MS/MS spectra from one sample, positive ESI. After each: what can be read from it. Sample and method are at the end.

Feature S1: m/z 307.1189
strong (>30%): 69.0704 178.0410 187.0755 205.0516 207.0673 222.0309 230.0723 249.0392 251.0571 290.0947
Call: Precursor loses C4H8 to 251.0571. Ranked ion formulas (unconfirmed): C16H20ClN2O2+ (score 0.85, explains 75%). Top candidate: [M+H]+ of C16H19ClN2O2. Under C16H20ClN2O2+: fragments: 290.0947 C16H17ClNO2+, 251.0571 C12H12ClN2O2+, 230.0723 C14H13ClN+, 222.0309 C11H9ClNO2+, 207.0673 C11H12ClN2+, 205.0516 C11H10ClN2+, 187.0755 C12H11O2+, 178.0410 C10H9ClN+, 69.0704 C5H9+. Retention 8.1 min.

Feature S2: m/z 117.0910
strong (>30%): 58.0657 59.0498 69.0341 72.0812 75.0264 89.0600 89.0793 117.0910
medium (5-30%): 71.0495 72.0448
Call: The ion is C6H13O2+. Retention 8.0 min.

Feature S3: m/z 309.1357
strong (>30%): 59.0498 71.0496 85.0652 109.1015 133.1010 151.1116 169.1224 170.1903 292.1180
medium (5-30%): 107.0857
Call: Small ions: 169.1224 C10H17O2+, 151.1116 C10H15O+, 133.1010 C10H13+, 109.1015 C8H13+, 107.0857 C8H11+, 85.0652 C5H9O+, 71.0496 C4H7O+, 59.0498 C3H7O+. Retention 7.9 min.

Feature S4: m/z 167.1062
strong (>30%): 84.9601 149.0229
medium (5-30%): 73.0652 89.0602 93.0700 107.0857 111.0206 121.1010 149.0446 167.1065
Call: Ion C10H15O2+, likely [M+H]+ of C10H14O2; structure open. Some main peaks are unassigned, so the spectrum may be mixed. Retention 8.0 min.

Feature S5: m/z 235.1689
strong (>30%): 101.0599 [C5H9O2+ (loss of C10H14)] 109.1015 [C8H13+ (loss of C7H10O2)] 159.0648 217.0492 217.1076 217.1597 235.1688 [C15H23O2+ (precursor)]
medium (5-30%): 189.0549 189.1634 [C14H21+ (loss of CH2O2)] 217.0862
Call: Ion C15H23O2+, likely [M+H]+ of C15H22O2; structure open. Confidence 0.76. Retention 7.9 min.

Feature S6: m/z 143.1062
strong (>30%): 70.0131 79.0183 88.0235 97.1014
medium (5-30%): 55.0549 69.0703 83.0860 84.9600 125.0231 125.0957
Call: Ion C8H15O2+, likely [M+H]+ of C8H14O2; structure open. Some main peaks are unassigned, so the spectrum may be mixed. Retention 8.1 min.

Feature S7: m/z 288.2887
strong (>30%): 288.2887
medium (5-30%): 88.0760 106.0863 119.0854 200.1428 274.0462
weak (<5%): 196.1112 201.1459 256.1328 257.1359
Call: The ion is C17H38NO2+. Retention 8.1 min.

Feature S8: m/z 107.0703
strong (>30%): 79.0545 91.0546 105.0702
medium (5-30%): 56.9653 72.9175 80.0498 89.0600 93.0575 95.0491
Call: The ion is C4H11O3+. A better scan would help confirm this. Retention 7.9 min.

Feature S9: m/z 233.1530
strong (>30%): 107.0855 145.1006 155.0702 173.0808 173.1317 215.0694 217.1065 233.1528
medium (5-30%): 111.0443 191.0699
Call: The ion is C15H21O2+. Retention 8.1 min.

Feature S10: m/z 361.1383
strong (>30%): 230.0806 [C13H12NO3+ (loss of C5H9NO3)]
medium (5-30%): 70.0293 [C3H4NO+] 161.0593 [C10H9O2+] 186.0909 [C12H12NO+ (loss of C6H9NO5)] 188.0703 [C11H10NO2+ (loss of C7H11NO4)] 229.0968 [C13H13N2O2+ (loss of C5H8O4)] 231.0844 248.0909 [C13H14NO4+ (loss of C5H7NO2)]
weak (<5%): 114.0551 [C5H8NO2+] 163.0752
Call: Tentative composition C18H21N2O6+. Confidence 0.63. Retention 8.1 min.

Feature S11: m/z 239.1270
strong (>30%): 59.0498 [C3H7O+ (loss of C10H12O3)] 105.0337 [C7H5O+ (loss of C6H14O3)] 163.0750 [C10H11O2+ (loss of C3H8O2)] 167.0337 [C8H7O4+ (loss of C5H12)] 198.1129
medium (5-30%): 91.0546 [C7H7+ (loss of C6H12O4)] 137.0960 [C9H13O+ (loss of C4H6O3)] 149.0234 179.0710 [C10H11O3+ (loss of C3H8O)] 221.1541
Call: Ion C13H19O4+, likely [M+H]+ of C13H18O4; structure open. Confidence 0.79. Retention 7.9 min.

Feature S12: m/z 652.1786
strong (>30%): 165.0543 [C9H9O3+] 250.0162 353.0423
medium (5-30%): 182.1172 [C10H16NO2+] 199.0708 [C8H11N2O4+] 213.0211 [C9H9O4S+] 223.0051 307.0378 347.0568 354.0454
Call: Tentative composition C28H34N3O13S+. Confidence 0.61. Retention 8.0 min.

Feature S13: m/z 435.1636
strong (>30%): 167.0698 [C9H11O3+] 181.0490 [C9H9O4+] 233.0804 [C13H13O4+] 286.1067
medium (5-30%): 74.0605 126.0548 242.1170 244.0965 304.1162 [C13H20O8+•] 334.0925
Call: Tentative composition C22H27O9+. This ion alone may not settle the call. Confidence 0.70. Retention 8.0 min.

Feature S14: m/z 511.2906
strong (>30%): 72.0813 [C4H10N+] 120.0806 [C8H10N+] 219.1484 [C13H19N2O+]
medium (5-30%): 166.0857 [C9H12NO2+] 171.1491 [C9H19N2O+] 220.1520 247.1433 [C14H19N2O2+] 265.1534 [C14H21N2O3+]
weak (<5%): 167.0699 181.0493
Call: [M+H]+ of C28H38N4O5; probably Bilaid A, CC(C)C(NC(=O)C(N)Cc1ccccc1)C(=O)NC(C(=O)NC(Cc1ccccc1)C(=O)O)C(C)C or a near isomer. Confidence 0.71. Retention 7.9 min.
Candidates for C28H38N4O5 [M+H]+, with the chance of each: Bilaid A, CC(C)C(NC(=O)C(N)Cc1ccccc1)C(=O)NC(C(=O)NC(Cc1ccccc1)C(=O)O)C(C)C (0.71); none of these (0.29)

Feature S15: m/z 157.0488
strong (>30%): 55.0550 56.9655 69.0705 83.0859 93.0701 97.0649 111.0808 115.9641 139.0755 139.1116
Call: Tentative composition C7H9O4+. Some main peaks are unassigned, so the spectrum may be mixed. Retention 7.9 min.

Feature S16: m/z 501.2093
strong (>30%): 181.0489 [C9H9O4+] 501.2075 [C25H34NaO9+ (precursor)]
medium (5-30%): 110.0714 135.0905 164.0818 165.0844 182.0528 279.1117 325.0926 [C15H17O8+ (loss of C10H17NaO)] 403.1859
Call: [M+Na]+ of C25H34O9; a weak lead is OCC1OC(OC(CCc2ccc(O)cc2)CC(O)CCc2ccc(O)cc2)C(O)C(O)C1O or something close to it. This ion alone may not settle the call. Confidence 0.55. Retention 7.9 min.

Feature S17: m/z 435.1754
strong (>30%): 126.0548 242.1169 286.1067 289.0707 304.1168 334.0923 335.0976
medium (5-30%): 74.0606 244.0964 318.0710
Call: Small ions: 126.0548 C6H8NO2+, 74.0606 C3H8NO+. Retention 8.0 min.

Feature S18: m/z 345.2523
strong (>30%): 345.2516 [C21H33N2O2+ (precursor)]
medium (5-30%): 75.0266 174.1146 [C11H14N2+•] 244.1925 [C16H24N2+•] 245.2002 [C16H25N2+ (loss of C5H8O2)] 274.1668 [C16H22N2O2+•] 304.2299
weak (<5%): 137.0593 [C8H9O2+] 286.2193 330.2285 [C20H30N2O2+•]
Call: Ion C21H33N2O2+, likely [M+H]+ of C21H32N2O2; structure open. Confidence 0.78. Retention 8.1 min.

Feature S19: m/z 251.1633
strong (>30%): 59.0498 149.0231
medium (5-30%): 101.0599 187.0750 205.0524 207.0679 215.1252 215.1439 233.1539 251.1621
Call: Ion C15H23O3+, likely [M+H]+ of C15H22O3; structure open. Some main peaks are unassigned, so the spectrum may be mixed. Retention 8.1 min.

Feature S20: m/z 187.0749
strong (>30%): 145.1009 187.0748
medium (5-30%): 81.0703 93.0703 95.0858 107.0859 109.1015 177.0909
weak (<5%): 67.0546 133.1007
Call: Tentative composition C12H11O2+. Retention 7.9 min.

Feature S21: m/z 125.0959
strong (>30%): 81.0702 [C6H9+ (loss of C2H4O)] 97.0287 107.0859 [C8H11+ (loss of H2O)] 125.0959 [C8H13O+ (precursor)]
medium (5-30%): 55.0550 [C4H7+ (loss of C4H6O)] 79.0547 [C6H7+ (loss of C2H6O)] 81.0148 84.9602 90.0201 97.0650 [C6H9O+ (loss of C2H4)]
Call: The ion is C8H13O+. Confidence 0.96. Retention 8.1 min.
Candidates for C8H12O [M+H]+, with the chance of each: 2,3-Dimethyl-2-cyclohexen-1-one, CC1=C(C)C(=O)CCC1 (0.07); 5-ethyl-4-methylcyclopent-2-en-1-one, CCC1C(=O)C=CC1C (0.07); 1-(3-methylcyclopenten-1-yl)ethanone, CC(=O)C1=CC(C)CC1 (0.04); 6-methylcyclohex-2-ene-1-carbaldehyde, CC1CCC=CC1C=O (0.04); none of these (0.78)

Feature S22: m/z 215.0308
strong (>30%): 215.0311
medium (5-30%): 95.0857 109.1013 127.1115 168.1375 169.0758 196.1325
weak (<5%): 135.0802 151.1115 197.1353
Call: The ion is C10H8NaO4+. This ion alone may not settle the call. Retention 7.9 min.

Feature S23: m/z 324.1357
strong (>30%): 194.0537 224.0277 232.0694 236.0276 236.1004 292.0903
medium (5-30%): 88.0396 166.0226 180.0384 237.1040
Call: Small ions: 88.0396 C3H6NO2+. Retention 8.1 min.

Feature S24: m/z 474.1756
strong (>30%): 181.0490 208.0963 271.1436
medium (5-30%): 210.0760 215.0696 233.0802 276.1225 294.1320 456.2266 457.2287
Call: Unknown. Retention 8.0 min.

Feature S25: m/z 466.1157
strong (>30%): 165.0542 [C9H9O3+] 250.0160 [C11H8NO4S+] 296.0213 [C12H10NO6S+ (loss of C9H14O3)]
medium (5-30%): 213.0208 [C9H9O4S+] 297.0241
weak (<5%): 166.0576 251.0201
Call: Ion C21H24NO9S+, likely [M+H]+ of C21H23NO9S; structure open. Confidence 0.84. Retention 8.0 min.

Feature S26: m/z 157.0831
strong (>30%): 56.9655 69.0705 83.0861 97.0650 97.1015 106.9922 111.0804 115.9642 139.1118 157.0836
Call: Tentative composition C6H14NaO3+. A better scan would help confirm this. Retention 8.0 min.

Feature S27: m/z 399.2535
strong (>30%): 159.0912 [C10H11N2+] 224.1427 [C16H18N+ (loss of C10H13N3)] 239.1536 [C16H19N2+ (loss of C10H12N2)] 241.1694 [C16H21N2+ (loss of C10H10N2)] 365.1997
medium (5-30%): 58.0658 [C3H8N+] 183.0919 [C12H11N2+] 185.1074 [C12H13N2+] 366.2026 382.2260 [C26H28N3+ (loss of NH3)]
Call: Ion C26H31N4+, likely [M+H]+ of C26H30N4; structure open. Confidence 0.97. Retention 8.0 min.
Candidates for C26H30N4 [M+H]+, with the chance of each: Communesin K, CC(C)=CC1c2cccc3c2C24CCN1C1NCCC12c1ccccc1NC4N3C (0.41); c1ccc2c3c([nH]c2c1)C(CCCCC1NCCc2c1[nH]c1ccccc21)NCC3 (0.11); CC1(C)CC23c4ccccc4NC2N2C(c4[nH]c5ccccc5c4CC2(C)C)C3N1 (0.03); none of these (0.45)

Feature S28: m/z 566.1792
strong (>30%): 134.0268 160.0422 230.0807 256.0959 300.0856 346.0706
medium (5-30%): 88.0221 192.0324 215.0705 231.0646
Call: Not annotated. Retention 7.9 min.

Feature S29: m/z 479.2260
strong (>30%): 107.0493 [C7H7O+]
medium (5-30%): 133.0647 [C9H9O+] 147.0805 [C10H11O+] 187.1115 [C13H15O+]
weak (<5%): 108.0526 157.0644 253.1232
Call: [M+H]+ of C25H34O9; a weak lead is OCC1OC(OC(CCc2ccc(O)cc2)CC(O)CCc2ccc(O)cc2)C(O)C(O)C1O or something close to it. Confidence 0.61. Retention 7.9 min.
Candidates for C25H34O9 [M+H]+, with the chance of each: OCC1OC(OC(CCc2ccc(O)cc2)CC(O)CCc2ccc(O)cc2)C(O)C(O)C1O (0.61); OCC1OC(OC(CCCCc2ccc(O)c(O)c2)CCc2ccc(O)cc2)C(O)C(O)C1O (0.05); none of these (0.34)

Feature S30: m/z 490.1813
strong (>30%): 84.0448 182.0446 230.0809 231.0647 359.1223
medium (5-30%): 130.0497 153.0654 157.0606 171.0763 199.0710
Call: Small ions: 171.0763 C7H11N2O3+, 157.0606 C6H9N2O3+, 130.0497 C5H8NO3+, 84.0448 C4H6NO+. Often a marker: 84.0448 (glutamate or glutamine fragment); isomers are possible. Retention 8.1 min.

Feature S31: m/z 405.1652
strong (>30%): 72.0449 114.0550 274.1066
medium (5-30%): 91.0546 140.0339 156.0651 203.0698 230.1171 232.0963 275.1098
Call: Small ions: 140.0339 C6H6NO3+, 114.0550 C5H8NO2+, 91.0546 C7H7+, 72.0449 C3H6NO+. Ranked ion formulas (unconfirmed): C20H25N2O7+ (score 0.25, explains 91%). Retention 8.0 min.

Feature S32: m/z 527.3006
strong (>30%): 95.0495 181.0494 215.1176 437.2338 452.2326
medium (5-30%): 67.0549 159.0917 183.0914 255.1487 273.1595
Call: Small ions: 159.0917 C10H11N2+, 95.0495 C6H7O+, 67.0549 C5H7+. Often a marker: 159.0917 (tryptophan immonium); isomers are possible. Retention 8.0 min.

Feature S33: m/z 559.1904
strong (>30%): 181.0491 [C9H9O4+] 215.0697 [C13H11O3+] 233.0798 [C13H13O4+] 293.1125 [C14H17N2O5+]
medium (5-30%): 69.0341 [C4H5O+] 164.0708 [C9H10NO2+] 216.0728 216.1025 [C13H14NO2+] 234.1114 [C13H16NO3+] 276.0865 [C14H14NO5+]
Call: Tentative composition C27H31N2O11+. Confidence 0.51. Retention 8.1 min.

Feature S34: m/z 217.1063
strong (>30%): 69.0704 [C5H9+ (loss of C5H8O5)] 111.0441 [C6H7O2+ (loss of C4H10O3)] 111.1169 [C8H15+ (loss of C2H2O5)] 135.0802 [C9H11O+ (loss of CH6O4)] 155.0699 [C8H11O3+ (loss of C2H6O2)] 173.0806 [C8H13O4+ (loss of C2H4O)] 217.1054 [C10H17O5+ (precursor)]
medium (5-30%): 83.0496 [C5H7O+ (loss of C5H10O4)] 125.0232 181.0857 [C10H13O3+ (loss of 2 H2O)]
Call: Ion C10H17O5+, likely [M+H]+ of C10H16O5; structure open. Confidence 0.83. Retention 8.0 min.
Candidates, with the chance of each: Lactone G (AA-DEG), O=C1CCCCC(=O)OCCOCCO1 as [M+H]+ (0.30); bis(2-hydroxyethyl) hexanedioate, O=C(CCCCC(=O)OCCO)OCCO as [M+H-H2O]+ (0.10); 6-[2-(2-hydroxyethoxy)ethoxy]-6-oxohexanoic acid, O=C(O)CCCCC(=O)OCCOCCO as [M+H-H2O]+ (0.03); none of these (0.57)

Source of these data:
The study covers: Bacteria, Fungi
Acquired on: Q Exactive Plus
Study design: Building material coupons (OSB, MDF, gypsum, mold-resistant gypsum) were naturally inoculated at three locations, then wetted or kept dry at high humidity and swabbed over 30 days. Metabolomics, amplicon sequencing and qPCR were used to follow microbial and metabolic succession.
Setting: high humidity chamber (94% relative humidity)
Material: building material coupon swab
Project: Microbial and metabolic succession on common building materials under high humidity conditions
